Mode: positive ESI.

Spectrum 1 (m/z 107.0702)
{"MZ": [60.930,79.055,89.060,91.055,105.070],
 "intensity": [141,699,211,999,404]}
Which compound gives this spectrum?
Composition C4H11O3+; not identified further. Much of the strong signal is not assigned to this ion. RT 540 s.

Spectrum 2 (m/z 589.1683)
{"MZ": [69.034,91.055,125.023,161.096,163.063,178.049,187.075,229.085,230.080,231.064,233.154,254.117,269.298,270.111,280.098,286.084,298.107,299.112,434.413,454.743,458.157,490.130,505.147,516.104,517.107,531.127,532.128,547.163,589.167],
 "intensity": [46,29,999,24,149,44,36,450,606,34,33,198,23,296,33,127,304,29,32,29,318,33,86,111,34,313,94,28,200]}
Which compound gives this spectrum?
Likely formula C32H28O11 ([M+H]+, ion C32H29O11+). Likely class: Naphthopyrans. This scan alone may not settle the call. RT 535 s.
Possible structures for C32H28O11 [M+H]+ (probability): Aurasperone E, COc1cc(OC)c2c(O)c3c(=O)cc(C)oc3c(-c3c(OC)cc4cc5c(c(O)c4c3OC)C(=O)CC(C)(O)O5)c2c1 (7%); Rubasperone F, COc1cc(OC)c2c(O)c3c(=O)cc(C)oc3c(-c3c(OC)cc(OC)c4c(O)c5c(cc34)OC(C)(O)CC5=O)c2c1 (5%); 2-hydroxydihydronigerone, COc1cc(OC)c2c(O)c3c(c(-c4c5cc(OC)cc(OC)c5c(O)c5c(=O)cc(C)oc45)c2c1)OC(C)(O)CC3=O (5%); none of these (83%)

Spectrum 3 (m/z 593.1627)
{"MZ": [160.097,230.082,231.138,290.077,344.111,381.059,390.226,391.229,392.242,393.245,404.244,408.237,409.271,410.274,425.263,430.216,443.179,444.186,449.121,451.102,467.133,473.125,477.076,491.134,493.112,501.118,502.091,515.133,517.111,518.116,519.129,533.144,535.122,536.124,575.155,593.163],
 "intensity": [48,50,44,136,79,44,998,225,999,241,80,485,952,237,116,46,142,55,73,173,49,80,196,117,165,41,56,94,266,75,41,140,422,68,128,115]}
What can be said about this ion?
Composition C31H29O12+; not identified further. This scan alone may not settle the call. Much of the strong signal is not assigned to this ion. RT 531 s.

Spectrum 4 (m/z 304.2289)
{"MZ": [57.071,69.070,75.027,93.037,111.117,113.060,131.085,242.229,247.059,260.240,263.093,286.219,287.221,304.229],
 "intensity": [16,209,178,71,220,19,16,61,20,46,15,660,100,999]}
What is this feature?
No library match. Formula candidates: C16H34NO2S+ 0.47. Precursor loses H2O to 286.219. Small ions: 111.117 C8H15+, 69.070 C5H9+. RT 546 s.

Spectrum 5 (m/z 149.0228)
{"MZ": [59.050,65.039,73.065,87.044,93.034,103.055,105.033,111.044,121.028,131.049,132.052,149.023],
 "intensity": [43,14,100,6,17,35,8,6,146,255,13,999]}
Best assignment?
Composition C8H5O3+; not identified further. This scan alone may not settle the call. RT 542 s.

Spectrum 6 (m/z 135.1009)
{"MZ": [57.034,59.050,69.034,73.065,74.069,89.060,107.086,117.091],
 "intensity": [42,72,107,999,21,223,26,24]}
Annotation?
Likely 2-(2-Ethoxyethoxy)ethanol, CCOCCOCCO (C6H14O3, [M+H]+). Likely class: Organooxygen compounds. RT 536 s.
Possible structures for C6H14O3 [M+H]+ (probability): 2-(2-Ethoxyethoxy)ethanol, CCOCCOCCO (80%); none of these (20%)

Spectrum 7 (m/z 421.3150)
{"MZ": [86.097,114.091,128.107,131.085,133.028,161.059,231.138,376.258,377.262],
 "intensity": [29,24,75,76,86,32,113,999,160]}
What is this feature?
Tentative composition C23H41N4O3+. RT 546 s.

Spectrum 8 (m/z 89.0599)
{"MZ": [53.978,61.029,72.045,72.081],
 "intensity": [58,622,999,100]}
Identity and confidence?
Tentative composition C4H9O2+. Possibly formed in the source. Much of the strong signal is not assigned to this ion. RT 541 s.

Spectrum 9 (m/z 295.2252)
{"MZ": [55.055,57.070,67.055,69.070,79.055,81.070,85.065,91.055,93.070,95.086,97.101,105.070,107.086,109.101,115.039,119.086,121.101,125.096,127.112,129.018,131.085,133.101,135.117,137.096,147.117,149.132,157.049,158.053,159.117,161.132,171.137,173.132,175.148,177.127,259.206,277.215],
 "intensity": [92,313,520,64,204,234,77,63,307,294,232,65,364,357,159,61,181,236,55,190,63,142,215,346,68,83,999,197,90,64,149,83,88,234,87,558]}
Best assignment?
Fragments: 277.215 C18H29O2+, 109.101 C8H13+, 107.086 C8H11+, 67.055 C5H7+. Tentative composition C18H31O3+. RT 527 s.

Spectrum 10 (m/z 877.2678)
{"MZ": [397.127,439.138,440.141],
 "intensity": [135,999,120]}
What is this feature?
Likely formula C24H22O8 ([2M+H]+, ion C48H45O16+). Another ion of the same compound would help confirm this. RT 535 s.

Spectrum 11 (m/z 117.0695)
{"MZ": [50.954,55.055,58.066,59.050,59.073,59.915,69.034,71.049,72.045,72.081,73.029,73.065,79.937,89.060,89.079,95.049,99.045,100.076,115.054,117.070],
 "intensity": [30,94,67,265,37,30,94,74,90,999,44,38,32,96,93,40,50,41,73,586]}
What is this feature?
Tentative composition C9H9+. The call may need more than this one scan. Much of the strong signal is not assigned to this ion. RT 541 s.

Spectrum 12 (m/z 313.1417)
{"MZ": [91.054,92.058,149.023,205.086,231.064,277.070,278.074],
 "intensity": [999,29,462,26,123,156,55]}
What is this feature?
Main product ions: 231.064 C13H11O4+, 149.023 C8H5O3+, 91.054 C7H7+. Tentatively Benzyl butyl phthalate, CCCCOC(=O)c1ccccc1C(=O)OCc1ccccc1 or a related isomer (C19H20O4, [M+H]+). Likely class: Benzene and substituted derivatives. RT 543 s.
Possible structures for C19H20O4 [M+H]+ (probability): Benzyl butyl phthalate, CCCCOC(=O)c1ccccc1C(=O)OCc1ccccc1 (50%); none of these (50%)

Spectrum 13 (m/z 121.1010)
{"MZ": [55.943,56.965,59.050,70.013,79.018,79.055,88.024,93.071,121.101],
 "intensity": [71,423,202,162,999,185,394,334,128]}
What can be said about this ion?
Tentative composition C9H13+. Another ion of the same compound would help confirm this. Much of the strong signal is not assigned to this ion. RT 547 s.

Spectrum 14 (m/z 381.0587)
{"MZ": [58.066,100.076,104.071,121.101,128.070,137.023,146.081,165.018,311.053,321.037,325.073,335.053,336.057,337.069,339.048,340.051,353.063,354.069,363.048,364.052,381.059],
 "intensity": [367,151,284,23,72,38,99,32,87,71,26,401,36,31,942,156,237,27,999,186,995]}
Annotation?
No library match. Formula candidates: C12H17N2O10S+ 0.48. Precursor loses C2H2O to 339.048, CH2O2 to 335.053. Small ions: 104.071 C4H10NO2+, 100.076 C5H10NO+, 58.066 C3H8N+. RT 529 s.

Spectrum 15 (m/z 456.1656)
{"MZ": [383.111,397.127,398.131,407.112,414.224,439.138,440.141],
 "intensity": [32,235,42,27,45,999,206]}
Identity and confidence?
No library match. Formula candidates: C24H26NO8+ 0.32; C21H26F3N3O3P+ 0.20; C22H28F2NO5S+ 0.15. RT 535 s.

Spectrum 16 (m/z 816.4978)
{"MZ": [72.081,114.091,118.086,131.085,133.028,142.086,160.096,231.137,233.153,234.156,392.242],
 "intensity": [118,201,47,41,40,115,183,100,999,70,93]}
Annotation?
Tentative composition C40H66N9O9+. This scan alone may not settle the call. RT 533 s.

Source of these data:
Organisms in the study include: Bacteria, Fungi
Instrument: Q Exactive Plus
Study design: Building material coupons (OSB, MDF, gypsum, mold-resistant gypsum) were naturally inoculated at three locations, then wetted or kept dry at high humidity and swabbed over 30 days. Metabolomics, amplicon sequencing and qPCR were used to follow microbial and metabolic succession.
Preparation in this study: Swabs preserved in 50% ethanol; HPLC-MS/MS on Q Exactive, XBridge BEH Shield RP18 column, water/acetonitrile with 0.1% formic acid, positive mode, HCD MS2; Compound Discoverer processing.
Material: building material coupon swab
Setting: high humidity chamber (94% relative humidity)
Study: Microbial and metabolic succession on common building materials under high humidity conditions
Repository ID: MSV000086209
